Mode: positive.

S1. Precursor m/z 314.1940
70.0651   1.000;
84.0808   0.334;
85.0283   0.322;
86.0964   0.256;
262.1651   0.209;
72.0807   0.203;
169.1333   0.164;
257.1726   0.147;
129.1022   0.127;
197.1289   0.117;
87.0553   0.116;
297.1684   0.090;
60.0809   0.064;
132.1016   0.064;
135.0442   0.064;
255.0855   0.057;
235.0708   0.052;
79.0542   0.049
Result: Fragments with one fitting formula: 169.1333 C9H17N2O+, 132.1016 C6H14NO2+, 129.1022 C6H13N2O+, 87.0553 C3H7N2O+, 86.0964 C5H12N+, 85.0283 C4H5O2+, 84.0808 C5H10N+, 72.0807 C4H10N+, 70.0651 C4H8N+, 60.0809 C3H10N+. Possible markers: 86.0964 (leucine or isoleucine immonium), 85.0283 (the acylcarnitine marker), 84.0808 (lysine or pipecolate immonium). Formula: undetermined. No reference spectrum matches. It comes off at 3.4 min.

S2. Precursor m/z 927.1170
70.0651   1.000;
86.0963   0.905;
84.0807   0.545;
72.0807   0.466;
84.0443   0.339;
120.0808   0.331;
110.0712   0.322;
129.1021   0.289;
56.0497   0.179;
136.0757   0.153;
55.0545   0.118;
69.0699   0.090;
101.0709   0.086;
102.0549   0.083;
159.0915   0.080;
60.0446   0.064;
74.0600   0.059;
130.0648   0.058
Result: Fragments with one fitting formula: 159.0915 C10H11N2+, 136.0757 C8H10NO+, 130.0648 C9H8N+, 129.1021 C6H13N2O+, 120.0808 C8H10N+, 110.0712 C5H8N3+, 102.0549 C4H8NO2+, 101.0709 C4H9N2O+, 86.0963 C5H12N+, 84.0807 C5H10N+, 84.0443 C4H6NO+, 74.0600 C3H8NO+, 72.0807 C4H10N+, 70.0651 C4H8N+, 69.0699 C5H9+, 60.0446 C2H6NO+, 56.0497 C3H6N+, 55.0545 C4H7+. Possible markers: 136.0757 (tyrosine immonium), 120.0808 (phenylalanine immonium), 110.0712 (histidine immonium). Formula: undetermined. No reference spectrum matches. It comes off at 5.1 min.

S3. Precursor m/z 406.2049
109.1010   1.000 "C8H13+";
95.0490   0.529 "C6H7O+";
227.1274   0.518 "C12H19O4+ loss of C6H13NO5";
121.1011   0.374 "C9H13+";
209.1163   0.344 "C12H17O3+ loss of C6H15NO6";
86.0962   0.270;
67.0543   0.251 "C5H7+";
107.0854   0.236 "C8H11+";
167.1063   0.217 "C10H15O2+";
191.1064   0.183 "C12H15O2+";
135.1167   0.182 "C10H15+";
145.1010   0.142 "C11H13+";
163.1120   0.138 "C11H15O+";
181.1223   0.127 "C11H17O2+";
105.0700   0.120 "C8H9+";
81.0698   0.117 "C6H9+";
85.0646   0.109 "C5H9O+";
99.0440   0.089 "C5H7O2+"
Result: Ion formula probably C18H32NO9+. This scan alone may not settle the call. Confidence 0.58. It comes off at 4.7 min.

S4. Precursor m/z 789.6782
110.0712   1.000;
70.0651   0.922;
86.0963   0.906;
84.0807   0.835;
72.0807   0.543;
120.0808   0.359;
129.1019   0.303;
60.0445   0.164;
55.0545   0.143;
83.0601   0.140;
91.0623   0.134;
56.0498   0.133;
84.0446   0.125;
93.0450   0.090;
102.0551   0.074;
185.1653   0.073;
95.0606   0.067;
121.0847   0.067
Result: Fragments with one fitting formula: 129.1019 C6H13N2O+, 120.0808 C8H10N+, 110.0712 C5H8N3+, 102.0551 C4H8NO2+, 95.0606 C5H7N2+, 93.0450 C5H5N2+, 86.0963 C5H12N+, 84.0807 C5H10N+, 84.0446 C4H6NO+, 83.0601 C4H7N2+, 72.0807 C4H10N+, 70.0651 C4H8N+, 60.0445 C2H6NO+, 56.0498 C3H6N+, 55.0545 C4H7+. Possible markers: 120.0808 (phenylalanine immonium), 110.0712 (histidine immonium), 86.0963 (leucine or isoleucine immonium). Formula: undetermined. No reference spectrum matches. It comes off at 4.8 min.

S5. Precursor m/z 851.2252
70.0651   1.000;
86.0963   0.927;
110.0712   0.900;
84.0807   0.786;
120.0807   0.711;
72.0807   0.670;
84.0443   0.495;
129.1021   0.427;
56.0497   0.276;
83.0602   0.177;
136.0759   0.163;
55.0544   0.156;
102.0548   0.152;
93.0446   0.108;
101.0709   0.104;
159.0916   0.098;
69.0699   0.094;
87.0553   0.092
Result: Fragments with one fitting formula: 159.0916 C10H11N2+, 136.0759 C8H10NO+, 129.1021 C6H13N2O+, 120.0807 C8H10N+, 110.0712 C5H8N3+, 102.0548 C4H8NO2+, 101.0709 C4H9N2O+, 93.0446 C5H5N2+, 87.0553 C3H7N2O+, 86.0963 C5H12N+, 84.0807 C5H10N+, 84.0443 C4H6NO+, 83.0602 C4H7N2+, 72.0807 C4H10N+, 70.0651 C4H8N+, 69.0699 C5H9+, 56.0497 C3H6N+, 55.0544 C4H7+. Possible markers: 136.0759 (tyrosine immonium), 120.0807 (phenylalanine immonium), 110.0712 (histidine immonium). Formula: undetermined. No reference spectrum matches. It comes off at 4.9 min.

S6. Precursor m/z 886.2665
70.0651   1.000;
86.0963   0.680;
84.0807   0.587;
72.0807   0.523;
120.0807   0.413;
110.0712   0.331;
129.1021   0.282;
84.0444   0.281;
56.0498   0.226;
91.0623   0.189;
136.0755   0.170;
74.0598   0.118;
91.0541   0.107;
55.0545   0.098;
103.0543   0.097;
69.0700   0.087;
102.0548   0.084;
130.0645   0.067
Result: Fragments with one fitting formula: 136.0755 C8H10NO+, 130.0645 C9H8N+, 129.1021 C6H13N2O+, 120.0807 C8H10N+, 110.0712 C5H8N3+, 103.0543 C8H7+, 102.0548 C4H8NO2+, 91.0541 C7H7+, 86.0963 C5H12N+, 84.0807 C5H10N+, 84.0444 C4H6NO+, 74.0598 C3H8NO+, 72.0807 C4H10N+, 70.0651 C4H8N+, 69.0700 C5H9+, 56.0498 C3H6N+, 55.0545 C4H7+. Possible markers: 136.0755 (tyrosine immonium), 120.0807 (phenylalanine immonium), 110.0712 (histidine immonium). Formula: undetermined. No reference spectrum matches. It comes off at 5.2 min.

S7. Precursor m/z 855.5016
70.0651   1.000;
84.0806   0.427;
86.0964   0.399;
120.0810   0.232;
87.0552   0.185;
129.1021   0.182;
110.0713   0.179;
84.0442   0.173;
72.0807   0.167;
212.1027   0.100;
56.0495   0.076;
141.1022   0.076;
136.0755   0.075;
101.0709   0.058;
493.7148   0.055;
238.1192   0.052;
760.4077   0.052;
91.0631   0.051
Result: Fragments with one fitting formula: 141.1022 C7H13N2O+, 136.0755 C8H10NO+, 129.1021 C6H13N2O+, 120.0810 C8H10N+, 110.0713 C5H8N3+, 101.0709 C4H9N2O+, 87.0552 C3H7N2O+, 86.0964 C5H12N+, 84.0806 C5H10N+, 84.0442 C4H6NO+, 72.0807 C4H10N+, 70.0651 C4H8N+, 56.0495 C3H6N+. Possible markers: 120.0810 (phenylalanine immonium), 110.0713 (histidine immonium), 86.0964 (leucine or isoleucine immonium). Formula: undetermined. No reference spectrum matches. It comes off at 4.6 min.

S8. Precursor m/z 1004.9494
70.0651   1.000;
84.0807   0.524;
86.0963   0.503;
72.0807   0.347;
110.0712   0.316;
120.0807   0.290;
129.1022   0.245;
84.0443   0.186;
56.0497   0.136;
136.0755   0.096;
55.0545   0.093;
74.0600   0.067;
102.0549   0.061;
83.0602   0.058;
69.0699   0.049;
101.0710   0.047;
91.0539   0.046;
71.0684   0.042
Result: Fragments with one fitting formula: 136.0755 C8H10NO+, 129.1022 C6H13N2O+, 120.0807 C8H10N+, 110.0712 C5H8N3+, 102.0549 C4H8NO2+, 86.0963 C5H12N+, 84.0807 C5H10N+, 84.0443 C4H6NO+, 83.0602 C4H7N2+, 74.0600 C3H8NO+, 72.0807 C4H10N+, 70.0651 C4H8N+, 56.0497 C3H6N+, 55.0545 C4H7+. Possible markers: 120.0807 (phenylalanine immonium), 110.0712 (histidine immonium), 86.0963 (leucine or isoleucine immonium). Formula: undetermined. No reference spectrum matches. It comes off at 5.2 min.

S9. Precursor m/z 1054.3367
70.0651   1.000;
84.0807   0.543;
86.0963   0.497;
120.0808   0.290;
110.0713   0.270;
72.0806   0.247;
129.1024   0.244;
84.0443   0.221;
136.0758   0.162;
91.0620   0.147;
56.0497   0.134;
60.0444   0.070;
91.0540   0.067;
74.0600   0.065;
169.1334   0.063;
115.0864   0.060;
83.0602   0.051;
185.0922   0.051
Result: Fragments with one fitting formula: 169.1334 C9H17N2O+, 136.0758 C8H10NO+, 129.1024 C6H13N2O+, 120.0808 C8H10N+, 115.0864 C5H11N2O+, 110.0713 C5H8N3+, 91.0540 C7H7+, 86.0963 C5H12N+, 84.0807 C5H10N+, 84.0443 C4H6NO+, 83.0602 C4H7N2+, 74.0600 C3H8NO+, 72.0806 C4H10N+, 70.0651 C4H8N+, 60.0444 C2H6NO+, 56.0497 C3H6N+. Possible markers: 136.0758 (tyrosine immonium), 120.0808 (phenylalanine immonium), 110.0713 (histidine immonium). Formula: undetermined. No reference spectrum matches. It comes off at 4.9 min.

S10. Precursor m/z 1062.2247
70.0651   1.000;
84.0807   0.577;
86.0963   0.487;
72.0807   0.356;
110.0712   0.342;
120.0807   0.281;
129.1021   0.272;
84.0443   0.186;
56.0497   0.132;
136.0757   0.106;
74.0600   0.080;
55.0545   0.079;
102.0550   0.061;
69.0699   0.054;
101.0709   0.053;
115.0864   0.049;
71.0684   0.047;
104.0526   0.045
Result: Fragments with one fitting formula: 136.0757 C8H10NO+, 129.1021 C6H13N2O+, 120.0807 C8H10N+, 110.0712 C5H8N3+, 102.0550 C4H8NO2+, 101.0709 C4H9N2O+, 86.0963 C5H12N+, 84.0807 C5H10N+, 84.0443 C4H6NO+, 74.0600 C3H8NO+, 72.0807 C4H10N+, 70.0651 C4H8N+, 69.0699 C5H9+, 56.0497 C3H6N+, 55.0545 C4H7+. Possible markers: 120.0807 (phenylalanine immonium), 110.0712 (histidine immonium), 86.0963 (leucine or isoleucine immonium). Formula: undetermined. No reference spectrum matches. It comes off at 5.2 min.

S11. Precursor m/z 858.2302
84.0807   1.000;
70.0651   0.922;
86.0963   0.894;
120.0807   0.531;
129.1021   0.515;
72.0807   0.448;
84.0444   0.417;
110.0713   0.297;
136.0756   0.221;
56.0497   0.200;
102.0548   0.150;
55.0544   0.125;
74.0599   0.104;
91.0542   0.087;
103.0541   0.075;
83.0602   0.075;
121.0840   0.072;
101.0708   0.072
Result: Fragments with one fitting formula: 136.0756 C8H10NO+, 129.1021 C6H13N2O+, 120.0807 C8H10N+, 110.0713 C5H8N3+, 103.0541 C8H7+, 102.0548 C4H8NO2+, 101.0708 C4H9N2O+, 91.0542 C7H7+, 86.0963 C5H12N+, 84.0807 C5H10N+, 84.0444 C4H6NO+, 83.0602 C4H7N2+, 74.0599 C3H8NO+, 72.0807 C4H10N+, 70.0651 C4H8N+, 56.0497 C3H6N+, 55.0544 C4H7+. Possible markers: 136.0756 (tyrosine immonium), 120.0807 (phenylalanine immonium), 110.0713 (histidine immonium). Formula: undetermined. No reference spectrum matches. It comes off at 5.1 min.

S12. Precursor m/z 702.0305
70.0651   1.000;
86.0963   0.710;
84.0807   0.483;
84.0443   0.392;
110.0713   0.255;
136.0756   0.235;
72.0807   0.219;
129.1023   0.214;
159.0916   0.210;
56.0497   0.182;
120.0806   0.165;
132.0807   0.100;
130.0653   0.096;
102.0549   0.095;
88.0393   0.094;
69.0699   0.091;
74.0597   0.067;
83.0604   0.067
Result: Fragments with one fitting formula: 159.0916 C10H11N2+, 136.0756 C8H10NO+, 132.0807 C9H10N+, 130.0653 C9H8N+, 129.1023 C6H13N2O+, 120.0806 C8H10N+, 110.0713 C5H8N3+, 102.0549 C4H8NO2+, 88.0393 C3H6NO2+, 86.0963 C5H12N+, 84.0807 C5H10N+, 84.0443 C4H6NO+, 83.0604 C4H7N2+, 74.0597 C3H8NO+, 72.0807 C4H10N+, 70.0651 C4H8N+, 69.0699 C5H9+, 56.0497 C3H6N+. Possible markers: 159.0916 (tryptophan immonium), 136.0756 (tyrosine immonium), 120.0806 (phenylalanine immonium). Formula: undetermined. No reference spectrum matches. It comes off at 5.0 min.

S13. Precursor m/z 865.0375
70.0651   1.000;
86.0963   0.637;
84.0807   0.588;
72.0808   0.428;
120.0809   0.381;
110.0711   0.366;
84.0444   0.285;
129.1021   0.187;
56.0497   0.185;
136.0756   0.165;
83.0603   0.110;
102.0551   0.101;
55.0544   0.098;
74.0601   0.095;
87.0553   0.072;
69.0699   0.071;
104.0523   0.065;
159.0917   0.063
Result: Fragments with one fitting formula: 159.0917 C10H11N2+, 136.0756 C8H10NO+, 129.1021 C6H13N2O+, 120.0809 C8H10N+, 110.0711 C5H8N3+, 102.0551 C4H8NO2+, 87.0553 C3H7N2O+, 86.0963 C5H12N+, 84.0807 C5H10N+, 84.0444 C4H6NO+, 83.0603 C4H7N2+, 74.0601 C3H8NO+, 72.0808 C4H10N+, 70.0651 C4H8N+, 69.0699 C5H9+, 56.0497 C3H6N+, 55.0544 C4H7+. Possible markers: 136.0756 (tyrosine immonium), 120.0809 (phenylalanine immonium), 110.0711 (histidine immonium). Formula: undetermined. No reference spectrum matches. It comes off at 5.2 min.

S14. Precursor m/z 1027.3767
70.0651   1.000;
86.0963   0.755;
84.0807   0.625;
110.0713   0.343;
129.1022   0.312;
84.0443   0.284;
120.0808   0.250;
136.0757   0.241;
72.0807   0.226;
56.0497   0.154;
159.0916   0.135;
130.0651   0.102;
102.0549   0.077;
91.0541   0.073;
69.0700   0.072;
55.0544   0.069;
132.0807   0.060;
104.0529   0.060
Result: Fragments with one fitting formula: 159.0916 C10H11N2+, 136.0757 C8H10NO+, 132.0807 C9H10N+, 130.0651 C9H8N+, 129.1022 C6H13N2O+, 120.0808 C8H10N+, 110.0713 C5H8N3+, 102.0549 C4H8NO2+, 91.0541 C7H7+, 86.0963 C5H12N+, 84.0807 C5H10N+, 84.0443 C4H6NO+, 72.0807 C4H10N+, 70.0651 C4H8N+, 69.0700 C5H9+, 56.0497 C3H6N+, 55.0544 C4H7+. Possible markers: 136.0757 (tyrosine immonium), 120.0808 (phenylalanine immonium), 110.0713 (histidine immonium). Formula: undetermined. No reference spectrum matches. It comes off at 5.1 min.

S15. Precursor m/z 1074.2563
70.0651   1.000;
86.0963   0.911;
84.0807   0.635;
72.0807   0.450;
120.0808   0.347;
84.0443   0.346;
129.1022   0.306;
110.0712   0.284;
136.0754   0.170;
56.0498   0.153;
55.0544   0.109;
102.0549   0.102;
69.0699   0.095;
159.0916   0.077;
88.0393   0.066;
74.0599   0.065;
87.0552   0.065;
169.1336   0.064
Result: Fragments with one fitting formula: 169.1336 C9H17N2O+, 159.0916 C10H11N2+, 136.0754 C8H10NO+, 129.1022 C6H13N2O+, 120.0808 C8H10N+, 110.0712 C5H8N3+, 102.0549 C4H8NO2+, 88.0393 C3H6NO2+, 87.0552 C3H7N2O+, 86.0963 C5H12N+, 84.0807 C5H10N+, 84.0443 C4H6NO+, 74.0599 C3H8NO+, 72.0807 C4H10N+, 70.0651 C4H8N+, 69.0699 C5H9+, 56.0498 C3H6N+, 55.0544 C4H7+. Possible markers: 136.0754 (tyrosine immonium), 120.0808 (phenylalanine immonium), 110.0712 (histidine immonium). Formula: undetermined. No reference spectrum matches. It comes off at 5.1 min.

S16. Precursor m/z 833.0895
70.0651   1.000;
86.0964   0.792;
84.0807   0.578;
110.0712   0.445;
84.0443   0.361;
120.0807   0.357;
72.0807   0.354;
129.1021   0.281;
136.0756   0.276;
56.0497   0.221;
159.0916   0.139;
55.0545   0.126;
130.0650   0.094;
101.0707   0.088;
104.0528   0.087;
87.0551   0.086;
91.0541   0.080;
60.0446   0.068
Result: Fragments with one fitting formula: 159.0916 C10H11N2+, 136.0756 C8H10NO+, 130.0650 C9H8N+, 129.1021 C6H13N2O+, 120.0807 C8H10N+, 110.0712 C5H8N3+, 101.0707 C4H9N2O+, 91.0541 C7H7+, 87.0551 C3H7N2O+, 86.0964 C5H12N+, 84.0807 C5H10N+, 84.0443 C4H6NO+, 72.0807 C4H10N+, 70.0651 C4H8N+, 60.0446 C2H6NO+, 56.0497 C3H6N+, 55.0545 C4H7+. Possible markers: 136.0756 (tyrosine immonium), 120.0807 (phenylalanine immonium), 110.0712 (histidine immonium). Formula: undetermined. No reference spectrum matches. It comes off at 5.0 min.

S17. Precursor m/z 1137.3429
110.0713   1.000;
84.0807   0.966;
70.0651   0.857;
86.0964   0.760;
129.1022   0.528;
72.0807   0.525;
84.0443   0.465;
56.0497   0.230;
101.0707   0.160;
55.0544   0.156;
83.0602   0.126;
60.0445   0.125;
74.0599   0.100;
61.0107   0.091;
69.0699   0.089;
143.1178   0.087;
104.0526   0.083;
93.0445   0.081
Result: Fragments with one fitting formula: 143.1178 C7H15N2O+, 129.1022 C6H13N2O+, 110.0713 C5H8N3+, 101.0707 C4H9N2O+, 93.0445 C5H5N2+, 86.0964 C5H12N+, 84.0807 C5H10N+, 84.0443 C4H6NO+, 83.0602 C4H7N2+, 74.0599 C3H8NO+, 72.0807 C4H10N+, 70.0651 C4H8N+, 69.0699 C5H9+, 60.0445 C2H6NO+, 56.0497 C3H6N+, 55.0544 C4H7+. Possible markers: 110.0713 (histidine immonium), 86.0964 (leucine or isoleucine immonium), 84.0807 (lysine or pipecolate immonium). Formula: undetermined. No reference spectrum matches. It comes off at 4.2 min.

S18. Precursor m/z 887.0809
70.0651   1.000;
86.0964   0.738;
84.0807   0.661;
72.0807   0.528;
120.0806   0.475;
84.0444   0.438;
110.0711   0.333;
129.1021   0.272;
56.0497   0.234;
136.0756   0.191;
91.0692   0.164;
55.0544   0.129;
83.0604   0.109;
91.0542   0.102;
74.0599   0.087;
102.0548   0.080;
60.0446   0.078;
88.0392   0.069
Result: Fragments with one fitting formula: 136.0756 C8H10NO+, 129.1021 C6H13N2O+, 120.0806 C8H10N+, 110.0711 C5H8N3+, 102.0548 C4H8NO2+, 91.0542 C7H7+, 88.0392 C3H6NO2+, 86.0964 C5H12N+, 84.0807 C5H10N+, 84.0444 C4H6NO+, 83.0604 C4H7N2+, 74.0599 C3H8NO+, 72.0807 C4H10N+, 70.0651 C4H8N+, 60.0446 C2H6NO+, 56.0497 C3H6N+, 55.0544 C4H7+. Possible markers: 136.0756 (tyrosine immonium), 120.0806 (phenylalanine immonium), 110.0711 (histidine immonium). Formula: undetermined. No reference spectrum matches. It comes off at 5.1 min.

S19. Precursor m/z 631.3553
70.0651   1.000 "C4H8N+";
631.3547   0.529 "precursor";
84.0808   0.125 "C5H10N+";
120.0806   0.114 "C8H10N+";
129.1021   0.107 "C6H13N2O+";
98.0599   0.092 "C5H8NO+";
72.0807   0.092 "C4H10N+";
86.0962   0.086 "C5H12N+";
112.0869   0.086 "C5H10N3+";
88.0868   0.064 "C3H10N3+";
84.0442   0.062 "C4H6NO+";
169.0965   0.057 "C8H13N2O2+";
217.1345   0.046;
141.1018   0.046 "C7H13N2O+";
110.0716   0.044 "C5H8N3+";
192.1128   0.044 "C10H14N3O+";
209.1396   0.044 "C10H17N4O+";
140.1181   0.042 "C7H14N3+"
Result: Ion formula probably C30H47N8O7+. Confidence 0.58. It comes off at 3.5 min.

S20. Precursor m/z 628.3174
269.1744   1.000 "C15H25O4+";
70.0651   0.589;
129.1021   0.333;
84.0807   0.305;
251.1639   0.184 "C15H23O3+";
233.1537   0.164 "C15H21O2+";
85.0283   0.113 "C4H5O2+";
195.0766   0.102;
95.0854   0.074 "C7H11+";
107.0854   0.069 "C8H11+";
105.0697   0.068 "C8H9+";
191.1423   0.066 "C13H19O+";
496.2846   0.065;
119.0854   0.065 "C9H11+";
186.1230   0.064;
179.1060   0.062 "C11H15O2+";
81.0697   0.061 "C6H9+";
93.0700   0.058 "C7H9+"
Result: Ion formula probably C27H50NO15+. Confidence 0.54. It comes off at 3.4 min.

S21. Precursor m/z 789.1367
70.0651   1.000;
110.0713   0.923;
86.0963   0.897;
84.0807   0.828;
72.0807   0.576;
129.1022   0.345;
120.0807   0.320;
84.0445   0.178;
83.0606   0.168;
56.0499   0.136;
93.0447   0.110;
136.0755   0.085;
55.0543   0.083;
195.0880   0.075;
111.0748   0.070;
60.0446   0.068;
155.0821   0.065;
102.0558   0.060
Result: Fragments with one fitting formula: 136.0755 C8H10NO+, 129.1022 C6H13N2O+, 120.0807 C8H10N+, 110.0713 C5H8N3+, 93.0447 C5H5N2+, 86.0963 C5H12N+, 84.0807 C5H10N+, 84.0445 C4H6NO+, 83.0606 C4H7N2+, 72.0807 C4H10N+, 70.0651 C4H8N+, 60.0446 C2H6NO+, 56.0499 C3H6N+, 55.0543 C4H7+. Possible markers: 120.0807 (phenylalanine immonium), 110.0713 (histidine immonium), 86.0963 (leucine or isoleucine immonium). Formula: undetermined. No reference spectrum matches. It comes off at 4.9 min.

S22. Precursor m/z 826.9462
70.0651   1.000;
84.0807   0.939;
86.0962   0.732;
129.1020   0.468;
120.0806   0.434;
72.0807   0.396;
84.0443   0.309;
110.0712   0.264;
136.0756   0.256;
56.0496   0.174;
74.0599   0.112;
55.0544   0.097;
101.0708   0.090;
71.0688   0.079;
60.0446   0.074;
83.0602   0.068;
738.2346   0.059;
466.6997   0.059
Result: Fragments with one fitting formula: 136.0756 C8H10NO+, 129.1020 C6H13N2O+, 120.0806 C8H10N+, 110.0712 C5H8N3+, 101.0708 C4H9N2O+, 86.0962 C5H12N+, 84.0807 C5H10N+, 84.0443 C4H6NO+, 83.0602 C4H7N2+, 74.0599 C3H8NO+, 72.0807 C4H10N+, 70.0651 C4H8N+, 60.0446 C2H6NO+, 56.0496 C3H6N+, 55.0544 C4H7+. Possible markers: 136.0756 (tyrosine immonium), 120.0806 (phenylalanine immonium), 110.0712 (histidine immonium). Formula: undetermined. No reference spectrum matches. It comes off at 4.6 min.

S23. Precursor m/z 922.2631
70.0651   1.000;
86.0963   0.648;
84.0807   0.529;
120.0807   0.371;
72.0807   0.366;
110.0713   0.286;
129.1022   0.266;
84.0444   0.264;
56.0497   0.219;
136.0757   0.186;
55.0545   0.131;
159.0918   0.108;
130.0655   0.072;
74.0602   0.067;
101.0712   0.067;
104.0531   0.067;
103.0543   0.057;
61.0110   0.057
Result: Fragments with one fitting formula: 159.0918 C10H11N2+, 136.0757 C8H10NO+, 130.0655 C9H8N+, 129.1022 C6H13N2O+, 120.0807 C8H10N+, 110.0713 C5H8N3+, 103.0543 C8H7+, 101.0712 C4H9N2O+, 86.0963 C5H12N+, 84.0807 C5H10N+, 84.0444 C4H6NO+, 74.0602 C3H8NO+, 72.0807 C4H10N+, 70.0651 C4H8N+, 56.0497 C3H6N+, 55.0545 C4H7+. Possible markers: 136.0757 (tyrosine immonium), 120.0807 (phenylalanine immonium), 110.0713 (histidine immonium). Formula: undetermined. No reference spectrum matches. It comes off at 5.0 min.

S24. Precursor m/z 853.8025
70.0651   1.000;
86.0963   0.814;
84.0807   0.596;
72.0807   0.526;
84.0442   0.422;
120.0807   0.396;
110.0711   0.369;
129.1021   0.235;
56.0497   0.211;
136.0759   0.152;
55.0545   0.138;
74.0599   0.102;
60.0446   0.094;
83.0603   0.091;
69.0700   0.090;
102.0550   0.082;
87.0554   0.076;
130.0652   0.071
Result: Fragments with one fitting formula: 136.0759 C8H10NO+, 130.0652 C9H8N+, 129.1021 C6H13N2O+, 120.0807 C8H10N+, 110.0711 C5H8N3+, 102.0550 C4H8NO2+, 87.0554 C3H7N2O+, 86.0963 C5H12N+, 84.0807 C5H10N+, 84.0442 C4H6NO+, 83.0603 C4H7N2+, 74.0599 C3H8NO+, 72.0807 C4H10N+, 70.0651 C4H8N+, 69.0700 C5H9+, 60.0446 C2H6NO+, 56.0497 C3H6N+, 55.0545 C4H7+. Possible markers: 136.0759 (tyrosine immonium), 120.0807 (phenylalanine immonium), 110.0711 (histidine immonium). Formula: undetermined. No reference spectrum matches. It comes off at 5.1 min.

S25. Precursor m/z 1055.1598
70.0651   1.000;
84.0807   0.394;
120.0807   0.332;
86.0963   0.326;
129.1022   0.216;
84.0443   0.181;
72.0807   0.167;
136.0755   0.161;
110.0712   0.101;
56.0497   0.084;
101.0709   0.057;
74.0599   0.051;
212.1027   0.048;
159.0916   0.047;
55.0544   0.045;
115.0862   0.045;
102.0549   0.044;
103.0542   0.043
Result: Fragments with one fitting formula: 136.0755 C8H10NO+, 129.1022 C6H13N2O+, 120.0807 C8H10N+, 110.0712 C5H8N3+, 101.0709 C4H9N2O+, 86.0963 C5H12N+, 84.0807 C5H10N+, 84.0443 C4H6NO+, 74.0599 C3H8NO+, 72.0807 C4H10N+, 70.0651 C4H8N+, 56.0497 C3H6N+. Possible markers: 136.0755 (tyrosine immonium), 120.0807 (phenylalanine immonium), 86.0963 (leucine or isoleucine immonium). Formula: undetermined. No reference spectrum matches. It comes off at 4.8 min.

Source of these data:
Source: Mus musculus
MS platform: Q Exactive
Study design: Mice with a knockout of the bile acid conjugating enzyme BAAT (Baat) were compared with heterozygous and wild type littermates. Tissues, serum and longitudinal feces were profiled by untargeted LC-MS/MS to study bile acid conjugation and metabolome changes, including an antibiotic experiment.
Genotype: Baat knockout
Extract: 70% methanol
Material: kidney
Dataset: BAAT knockout mouse metabolome
Tags: Mouse, bile acid, BAAT
